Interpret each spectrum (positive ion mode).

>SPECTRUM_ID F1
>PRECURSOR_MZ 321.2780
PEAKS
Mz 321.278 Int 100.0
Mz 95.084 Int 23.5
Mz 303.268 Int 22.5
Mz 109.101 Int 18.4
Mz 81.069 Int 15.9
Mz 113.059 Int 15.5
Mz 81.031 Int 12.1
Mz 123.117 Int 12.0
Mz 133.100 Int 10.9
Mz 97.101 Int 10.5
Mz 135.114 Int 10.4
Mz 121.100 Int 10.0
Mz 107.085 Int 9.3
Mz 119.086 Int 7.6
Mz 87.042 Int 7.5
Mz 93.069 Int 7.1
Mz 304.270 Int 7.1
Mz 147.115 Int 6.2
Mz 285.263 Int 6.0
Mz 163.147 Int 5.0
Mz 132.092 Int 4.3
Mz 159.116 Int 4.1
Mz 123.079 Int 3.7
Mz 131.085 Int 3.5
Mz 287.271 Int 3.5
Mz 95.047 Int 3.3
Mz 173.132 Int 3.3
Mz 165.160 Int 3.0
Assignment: Ion formula C21H37O2+; adduct and structure open. Confidence 1.00. Elutes at 7.3 min.
Peak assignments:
  81.069 = C6H9+
  93.069 = C7H9+
  95.047 = C6H7O+
  97.101 = C7H13+
  107.085 = C8H11+
  109.101 = C8H13+
  113.059 = C6H9O2+
  119.086 = C9H11+
  121.100 = C9H13+
  123.079 = C8H11O+
  131.085 = C10H11+
  132.092 = C10H12+•
  133.100 = C10H13+
  147.115 = C11H15+
  159.116 = C12H15+
  163.147 = C12H19+
  173.132 = C13H17+
  303.268 = C21H35O+ loss of H2O
  321.278 = C21H37O2+ precursor

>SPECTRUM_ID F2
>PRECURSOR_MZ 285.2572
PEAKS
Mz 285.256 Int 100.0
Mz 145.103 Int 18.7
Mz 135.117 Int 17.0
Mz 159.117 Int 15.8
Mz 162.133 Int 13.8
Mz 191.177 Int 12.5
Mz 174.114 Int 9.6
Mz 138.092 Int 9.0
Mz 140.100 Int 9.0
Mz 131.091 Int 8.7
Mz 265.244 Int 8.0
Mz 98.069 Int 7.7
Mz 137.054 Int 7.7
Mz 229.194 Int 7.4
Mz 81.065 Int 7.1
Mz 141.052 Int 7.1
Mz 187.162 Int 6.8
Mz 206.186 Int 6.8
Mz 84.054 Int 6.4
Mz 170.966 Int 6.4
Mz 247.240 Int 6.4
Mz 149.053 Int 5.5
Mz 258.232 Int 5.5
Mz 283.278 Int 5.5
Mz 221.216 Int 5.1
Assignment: Tentative composition C21H33+. This scan alone may not settle the call. Elutes at 7.3 min.

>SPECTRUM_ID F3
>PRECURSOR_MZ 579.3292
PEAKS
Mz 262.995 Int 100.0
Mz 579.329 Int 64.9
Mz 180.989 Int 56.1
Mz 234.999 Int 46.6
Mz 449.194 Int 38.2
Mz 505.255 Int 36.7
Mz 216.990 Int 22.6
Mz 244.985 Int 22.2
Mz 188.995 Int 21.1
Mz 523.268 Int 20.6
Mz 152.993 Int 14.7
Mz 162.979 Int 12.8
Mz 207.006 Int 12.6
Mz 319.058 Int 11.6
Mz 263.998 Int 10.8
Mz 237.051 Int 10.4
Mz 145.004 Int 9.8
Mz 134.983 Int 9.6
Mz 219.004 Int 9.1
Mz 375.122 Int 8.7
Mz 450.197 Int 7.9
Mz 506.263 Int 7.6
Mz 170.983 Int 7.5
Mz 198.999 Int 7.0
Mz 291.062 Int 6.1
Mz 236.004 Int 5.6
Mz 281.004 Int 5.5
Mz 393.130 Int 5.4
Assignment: Likely formula C28H51O10P ([M+H]+, ion C28H52O10P+). Confidence 0.83. Elutes at 7.3 min.
Peak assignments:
  134.983 = C3H4O4P+
  145.004 = C5H6O3P+
  152.993 = C3H6O5P+
  162.979 = C4H4O5P+
  170.983 = C6H4O4P+
  180.989 = C4H6O6P+
  188.995 = C6H6O5P+
  198.999 = C4H8O7P+
  216.990 = C7H6O6P+
  219.004 = C7H8O6P+
  234.999 = C7H8O7P+
  237.051 = C8H14O6P+
  393.130 = C16H26O9P+
  505.255 = C24H42O9P+ loss of C4H10O
  579.329 = C28H52O10P+ precursor
Candidates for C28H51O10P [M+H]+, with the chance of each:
  CCCCOC(=O)CC(C(=O)OCCCC)P(=O)(OCCCC)C(CC(=O)OCCCC)C(=O)OCCCC (in silico) 0.18
  not listed 0.82

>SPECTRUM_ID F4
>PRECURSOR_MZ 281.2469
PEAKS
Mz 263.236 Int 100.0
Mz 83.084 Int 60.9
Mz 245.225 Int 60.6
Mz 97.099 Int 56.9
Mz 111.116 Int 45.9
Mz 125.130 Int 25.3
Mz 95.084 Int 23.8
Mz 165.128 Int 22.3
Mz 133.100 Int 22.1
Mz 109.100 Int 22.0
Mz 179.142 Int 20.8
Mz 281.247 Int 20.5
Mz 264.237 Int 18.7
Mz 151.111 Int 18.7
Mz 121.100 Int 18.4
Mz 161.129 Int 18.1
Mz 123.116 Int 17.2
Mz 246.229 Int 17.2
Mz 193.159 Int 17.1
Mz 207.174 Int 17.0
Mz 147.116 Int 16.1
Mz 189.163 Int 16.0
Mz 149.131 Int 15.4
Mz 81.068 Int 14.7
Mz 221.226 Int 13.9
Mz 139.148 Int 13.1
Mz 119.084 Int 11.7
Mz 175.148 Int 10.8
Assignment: Likely formula C18H32O2 ([M+H]+, ion C18H33O2+). Likely class: Fatty Acyls. Confidence 0.84. Elutes at 7.2 min.
Peak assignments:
  95.084 = C7H11+
  97.099 = C7H13+
  109.100 = C8H13+
  111.116 = C8H15+
  119.084 = C9H11+
  121.100 = C9H13+
  123.116 = C9H15+
  133.100 = C10H13+
  139.148 = C10H19+
  147.116 = C11H15+
  149.131 = C11H17+
  151.111 = C10H15O+
  179.142 = C12H19O+
  207.174 = C14H23O+ loss of C4H10O
  221.226 = C16H29+ loss of C2H4O2
  245.225 = C18H29+ loss of 2 H2O
  263.236 = C18H31O+ loss of H2O
  281.247 = C18H33O2+ precursor

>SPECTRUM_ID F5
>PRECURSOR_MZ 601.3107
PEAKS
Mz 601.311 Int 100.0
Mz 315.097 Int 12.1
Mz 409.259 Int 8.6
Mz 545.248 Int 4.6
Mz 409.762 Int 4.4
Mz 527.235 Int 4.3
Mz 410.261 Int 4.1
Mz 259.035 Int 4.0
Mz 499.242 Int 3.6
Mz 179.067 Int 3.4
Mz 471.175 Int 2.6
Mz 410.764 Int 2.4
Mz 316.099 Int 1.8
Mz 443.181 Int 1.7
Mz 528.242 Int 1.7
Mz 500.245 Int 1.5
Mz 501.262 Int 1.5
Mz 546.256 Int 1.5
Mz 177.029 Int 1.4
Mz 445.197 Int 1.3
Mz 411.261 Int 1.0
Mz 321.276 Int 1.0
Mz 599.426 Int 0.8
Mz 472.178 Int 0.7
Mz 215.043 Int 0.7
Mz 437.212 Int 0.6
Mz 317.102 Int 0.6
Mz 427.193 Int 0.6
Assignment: Likely formula C28H51O10P ([M+Na]+, ion C28H51NaO10P+). This scan alone may not settle the call. Confidence 0.79. Elutes at 7.3 min.
Peak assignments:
  177.029 = C4H11NaO4P+
  179.067 = C8H12NaO3+
  215.043 = C7H13NaO4P+
  443.181 = C19H33NaO8P+
  445.197 = C21H34O8P+
  471.175 = C20H33NaO9P+
  527.235 = C24H41NaO9P+ loss of C4H10O
  528.242 = C24H42NaO9P+•
  545.248 = C24H43NaO10P+ loss of C4H8
  601.311 = C28H51NaO10P+ precursor

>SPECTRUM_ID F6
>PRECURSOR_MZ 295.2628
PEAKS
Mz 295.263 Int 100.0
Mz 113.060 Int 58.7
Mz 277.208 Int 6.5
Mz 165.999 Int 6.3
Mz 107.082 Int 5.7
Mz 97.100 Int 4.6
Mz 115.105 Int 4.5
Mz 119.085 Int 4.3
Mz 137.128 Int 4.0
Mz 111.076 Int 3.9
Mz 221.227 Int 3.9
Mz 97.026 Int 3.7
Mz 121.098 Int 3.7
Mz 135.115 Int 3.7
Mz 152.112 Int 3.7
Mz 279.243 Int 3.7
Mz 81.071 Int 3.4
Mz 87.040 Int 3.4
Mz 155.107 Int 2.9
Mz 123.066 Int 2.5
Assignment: Tentative composition C19H35O2+. Confidence 0.86. Elutes at 7.4 min.
Peak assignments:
  97.100 = C7H13+
  113.060 = C6H9O2+
  119.085 = C9H11+
  155.107 = C9H15O2+
  295.263 = C19H35O2+ precursor
Candidates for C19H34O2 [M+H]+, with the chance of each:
  butan-2-yl (2E,4E)-3,7,11-trimethyldodeca-2,4-dienoate, CCC(C)OC(=O)C=C(C)C=CCC(C)CCCC(C)C 0.16
  2-methylpropyl (2E,4E)-3,7,11-trimethyldodeca-2,4-dienoate, CC(C=CCC(C)CCCC(C)C)=CC(=O)OCC(C)C 0.14
  propyl 3,7,11-trimethyltrideca-2,4-dienoate, CCCOC(=O)C=C(C)C=CCC(C)CCCC(C)CC 0.06
  Sterculic acid, CCCCCCCCC1=C(CCCCCCCC(=O)O)C1 0.05
  [(2E)-3,7-dimethylocta-2,6-dienyl] nonanoate, CCCCCCCCC(=O)OCC=C(C)CCC=C(C)C 0.04
  not listed 0.55

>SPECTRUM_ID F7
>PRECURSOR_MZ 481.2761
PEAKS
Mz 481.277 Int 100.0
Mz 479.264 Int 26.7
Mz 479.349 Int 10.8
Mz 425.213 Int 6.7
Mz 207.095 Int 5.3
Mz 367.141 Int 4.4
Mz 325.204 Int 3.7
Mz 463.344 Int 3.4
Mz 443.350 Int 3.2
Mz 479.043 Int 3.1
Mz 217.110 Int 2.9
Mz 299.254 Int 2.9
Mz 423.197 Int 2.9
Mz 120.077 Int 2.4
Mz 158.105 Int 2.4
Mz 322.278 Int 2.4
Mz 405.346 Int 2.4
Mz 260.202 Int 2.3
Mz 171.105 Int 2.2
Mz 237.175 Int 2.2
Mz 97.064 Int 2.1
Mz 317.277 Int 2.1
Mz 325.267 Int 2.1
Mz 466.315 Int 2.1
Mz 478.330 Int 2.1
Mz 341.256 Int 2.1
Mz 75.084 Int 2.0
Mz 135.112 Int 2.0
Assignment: Tentative composition C24H42NaO8+. This ion alone may not settle the call. Elutes at 7.4 min.

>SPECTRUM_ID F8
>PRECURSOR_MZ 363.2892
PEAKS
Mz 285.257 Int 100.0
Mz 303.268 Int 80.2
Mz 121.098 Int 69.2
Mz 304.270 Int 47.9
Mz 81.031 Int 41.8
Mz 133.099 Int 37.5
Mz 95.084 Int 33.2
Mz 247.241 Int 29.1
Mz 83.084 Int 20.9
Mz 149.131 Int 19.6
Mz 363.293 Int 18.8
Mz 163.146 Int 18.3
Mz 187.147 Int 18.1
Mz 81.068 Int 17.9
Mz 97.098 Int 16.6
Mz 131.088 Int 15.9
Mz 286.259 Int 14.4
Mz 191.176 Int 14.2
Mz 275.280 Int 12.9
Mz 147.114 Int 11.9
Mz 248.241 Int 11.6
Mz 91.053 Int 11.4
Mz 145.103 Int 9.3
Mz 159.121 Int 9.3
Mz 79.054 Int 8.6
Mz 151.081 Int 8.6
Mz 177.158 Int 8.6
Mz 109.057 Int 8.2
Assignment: Tentative composition C23H39O3+. This scan alone may not settle the call. Confidence 0.86. Elutes at 7.3 min.
Peak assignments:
  79.054 = C6H7+
  81.068 = C6H9+
  83.084 = C6H11+
  91.053 = C7H7+
  133.099 = C10H13+
  149.131 = C11H17+
  163.146 = C12H19+
  187.147 = C14H19+
  247.241 = C18H31+
  285.257 = C21H33+ loss of C2H6O3
  303.268 = C21H35O+ loss of C2H4O2

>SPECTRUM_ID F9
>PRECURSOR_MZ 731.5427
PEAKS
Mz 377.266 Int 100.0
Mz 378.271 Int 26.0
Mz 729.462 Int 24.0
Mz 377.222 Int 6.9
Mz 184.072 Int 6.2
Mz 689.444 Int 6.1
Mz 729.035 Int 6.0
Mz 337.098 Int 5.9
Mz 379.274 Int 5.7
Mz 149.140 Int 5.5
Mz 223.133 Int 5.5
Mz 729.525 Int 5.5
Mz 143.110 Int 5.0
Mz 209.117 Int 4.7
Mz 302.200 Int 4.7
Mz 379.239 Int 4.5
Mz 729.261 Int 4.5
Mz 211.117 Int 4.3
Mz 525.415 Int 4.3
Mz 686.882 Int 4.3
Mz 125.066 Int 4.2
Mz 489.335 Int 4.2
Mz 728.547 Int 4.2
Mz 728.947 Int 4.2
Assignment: Tentative composition C42H76NaO8+. This scan alone may not settle the call. Confidence 0.69. Elutes at 7.4 min.
Peak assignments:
  211.117 = C8H19O6+
  489.335 = C24H50NaO8+
  525.415 = C31H57O6+

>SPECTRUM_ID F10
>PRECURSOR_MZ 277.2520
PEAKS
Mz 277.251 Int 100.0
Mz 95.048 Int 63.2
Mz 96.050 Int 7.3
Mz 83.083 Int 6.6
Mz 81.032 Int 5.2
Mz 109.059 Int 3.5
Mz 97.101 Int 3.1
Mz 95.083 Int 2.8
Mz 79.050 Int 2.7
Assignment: Ion formula C19H33O+; adduct and structure open. This scan alone may not settle the call. Confidence 0.97. Elutes at 7.3 min.
Peak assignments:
  95.048 = C6H7O+
  97.101 = C7H13+
  277.251 = C19H33O+ precursor
Candidates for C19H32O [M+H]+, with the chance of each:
  2-pentadec-14-enylfuran, C=CCCCCCCCCCCCCCc1ccco1 0.10
  not listed 0.90

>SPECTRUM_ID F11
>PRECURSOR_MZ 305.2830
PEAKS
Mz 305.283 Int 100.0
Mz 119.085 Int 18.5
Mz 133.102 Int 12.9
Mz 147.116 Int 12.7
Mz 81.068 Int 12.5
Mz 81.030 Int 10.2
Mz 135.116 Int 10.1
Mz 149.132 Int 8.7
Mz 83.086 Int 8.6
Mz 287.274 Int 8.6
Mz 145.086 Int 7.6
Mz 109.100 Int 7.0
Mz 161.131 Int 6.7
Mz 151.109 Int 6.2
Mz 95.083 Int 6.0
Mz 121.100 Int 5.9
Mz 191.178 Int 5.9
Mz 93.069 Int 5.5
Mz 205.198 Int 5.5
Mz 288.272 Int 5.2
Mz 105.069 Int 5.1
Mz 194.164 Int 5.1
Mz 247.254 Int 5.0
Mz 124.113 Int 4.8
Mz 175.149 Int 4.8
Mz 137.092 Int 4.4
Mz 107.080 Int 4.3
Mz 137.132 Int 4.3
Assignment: Tentatively the lipid FA 21:2 (C21H38O2, [M+H-H2O]+). Elutes at 7.2 min.

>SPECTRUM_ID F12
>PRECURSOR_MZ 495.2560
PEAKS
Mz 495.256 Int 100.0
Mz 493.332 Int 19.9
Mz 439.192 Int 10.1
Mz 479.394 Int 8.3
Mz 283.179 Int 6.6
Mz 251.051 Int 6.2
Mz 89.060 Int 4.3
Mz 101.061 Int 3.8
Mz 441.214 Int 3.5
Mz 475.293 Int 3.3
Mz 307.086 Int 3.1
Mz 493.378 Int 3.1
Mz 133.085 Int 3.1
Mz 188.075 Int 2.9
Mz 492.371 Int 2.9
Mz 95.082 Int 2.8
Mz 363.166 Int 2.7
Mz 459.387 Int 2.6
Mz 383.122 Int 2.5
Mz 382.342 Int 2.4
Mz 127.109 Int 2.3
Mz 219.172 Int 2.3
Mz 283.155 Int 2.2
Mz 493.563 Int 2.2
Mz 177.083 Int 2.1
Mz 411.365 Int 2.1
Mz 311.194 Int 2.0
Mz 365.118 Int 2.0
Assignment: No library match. No confident formula. Neutral losses: C4H8 to 439.192. Small ions: 89.060 C4H9O2+. Elutes at 7.2 min.

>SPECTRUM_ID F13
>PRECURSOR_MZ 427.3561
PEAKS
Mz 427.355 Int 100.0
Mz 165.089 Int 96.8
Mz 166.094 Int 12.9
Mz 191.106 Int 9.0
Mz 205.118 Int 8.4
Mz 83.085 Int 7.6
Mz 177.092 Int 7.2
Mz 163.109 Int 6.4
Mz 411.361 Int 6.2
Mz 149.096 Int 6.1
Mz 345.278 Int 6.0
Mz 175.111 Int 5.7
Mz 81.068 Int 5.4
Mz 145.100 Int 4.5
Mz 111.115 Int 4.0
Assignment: Likely formula C29H46O2 ([M+H]+, ion C29H47O2+). Confidence 0.76. Elutes at 7.4 min.
Peak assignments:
  81.068 = C6H9+
  83.085 = C6H11+
  145.100 = C11H13+
  149.096 = C10H13O+
  165.089 = C10H13O2+
  175.111 = C12H15O+
  191.106 = C12H15O2+
  345.278 = C23H37O2+ loss of C6H10
  427.355 = C29H47O2+ precursor
Candidates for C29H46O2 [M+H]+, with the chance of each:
  CC(C)=CCCC(C)=CCCC(C)CCCC1(C)CCc2c(C)c(O)c(C)c(C)c2O1 0.45
  C=CC(C(C)CCC=C(C)CCCC(C)C)C1(C)CCc2c(C)c(O)c(C)c(C)c2O1 0.07
  CC(C)=CCCC(C)=CCCC(C)=CCCC(C)CCc1c(C)c(O)c(C)c(C)c1O 0.06
  not listed 0.42

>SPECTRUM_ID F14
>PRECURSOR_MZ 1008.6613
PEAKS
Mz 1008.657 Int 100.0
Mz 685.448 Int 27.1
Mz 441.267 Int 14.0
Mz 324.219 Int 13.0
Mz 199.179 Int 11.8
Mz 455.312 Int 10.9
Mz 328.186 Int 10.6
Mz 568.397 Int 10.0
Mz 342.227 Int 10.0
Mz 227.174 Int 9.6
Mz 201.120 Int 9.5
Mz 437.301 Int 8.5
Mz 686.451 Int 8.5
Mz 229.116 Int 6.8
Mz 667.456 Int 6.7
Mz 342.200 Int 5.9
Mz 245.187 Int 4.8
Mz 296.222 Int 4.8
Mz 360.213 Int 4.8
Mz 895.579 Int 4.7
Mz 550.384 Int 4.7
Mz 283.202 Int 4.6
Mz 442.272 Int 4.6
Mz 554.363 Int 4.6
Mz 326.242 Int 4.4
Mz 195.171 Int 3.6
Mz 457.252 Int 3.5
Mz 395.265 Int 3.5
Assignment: Likely formula C51H89N7O13 ([M+H]+, ion C51H90N7O13+). Confidence 0.96. Elutes at 7.2 min.
Peak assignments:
  199.179 = C11H23N2O+
  227.174 = C12H23N2O2+
  229.116 = C10H17N2O4+
  283.202 = C15H27N2O3+
  296.222 = C20H28N2+•
  324.219 = C21H28N2O+•
  326.242 = C17H32N3O3+
  1008.657 = C51H90N7O13+ precursor
Candidates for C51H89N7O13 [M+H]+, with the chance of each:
  Surfactin A, CC(C)CCCCCCCC1CC(=O)NC(CCC(=O)O)C(=O)NC(CC(C)C)C(=O)NC(CC(C)C)C(=O)NC(C(C)C)C(=O)NC(CC(=O)O)C(=O)NC(CC(C)C)C(=O)NC(CC(C)C)C(=O)O1 0.29
  CCC(C)C1NC(=O)C(CC(C)C)NC(=O)C(CC(=O)O)NC(=O)C(C(C)C)NC(=O)C(CC(C)C)NC(=O)C(CC(C)C)NC(=O)C(CCC(=O)O)NC(=O)CC(CCCCCCCC(C)C)OC1=O 0.13
  CCC(C)CCCCCCC1CC(=O)NC(CCC(=O)O)C(=O)NC(CC(C)C)C(=O)NC(CC(C)C)C(=O)NC(C(C)C)C(=O)NC(CC(=O)O)C(=O)NC(CC(C)C)C(=O)NC(CC(C)C)C(=O)O1 0.10
  CCC(C)CCCCCCC1CC(=O)NC(CCC(=O)O)C(=O)NC(CC(C)C)C(=O)NC(CC(C)C)C(=O)NC(C(C)C)C(=O)NC(CC(=O)O)C(=O)NC(CC(C)C)C(=O)NC(C(C)CC)C(=O)O1 0.08
  not listed 0.40

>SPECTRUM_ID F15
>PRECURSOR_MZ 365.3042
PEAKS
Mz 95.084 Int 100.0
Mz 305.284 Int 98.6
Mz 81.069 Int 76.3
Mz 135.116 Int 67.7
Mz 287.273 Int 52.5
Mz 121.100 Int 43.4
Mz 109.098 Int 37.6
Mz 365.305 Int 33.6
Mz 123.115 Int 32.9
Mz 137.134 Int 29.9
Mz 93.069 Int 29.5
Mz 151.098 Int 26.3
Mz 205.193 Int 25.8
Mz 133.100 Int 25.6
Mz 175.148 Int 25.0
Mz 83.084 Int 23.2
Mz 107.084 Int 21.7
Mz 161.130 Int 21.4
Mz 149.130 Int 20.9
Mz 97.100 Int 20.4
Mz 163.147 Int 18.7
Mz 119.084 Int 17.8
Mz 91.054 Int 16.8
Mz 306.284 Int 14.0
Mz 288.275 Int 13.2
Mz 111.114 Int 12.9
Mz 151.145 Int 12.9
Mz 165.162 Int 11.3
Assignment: Ion formula C23H41O3+; adduct and structure open. Confidence 1.00. Elutes at 7.2 min.
Peak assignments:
  81.069 = C6H9+
  91.054 = C7H7+
  93.069 = C7H9+
  97.100 = C7H13+
  107.084 = C8H11+
  119.084 = C9H11+
  121.100 = C9H13+
  133.100 = C10H13+
  135.116 = C10H15+
  163.147 = C12H19+
  165.162 = C12H21+
  205.193 = C15H25+
  287.273 = C21H35+ loss of C2H6O3
  305.284 = C21H37O+ loss of C2H4O2
  365.305 = C23H41O3+ precursor

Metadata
Sample origin: Homo sapiens
Acquired on: maXis
Run details: material: feces
Project: Danone fermentation study
Keywords: fecal, fermentation, fermented foods
MassIVE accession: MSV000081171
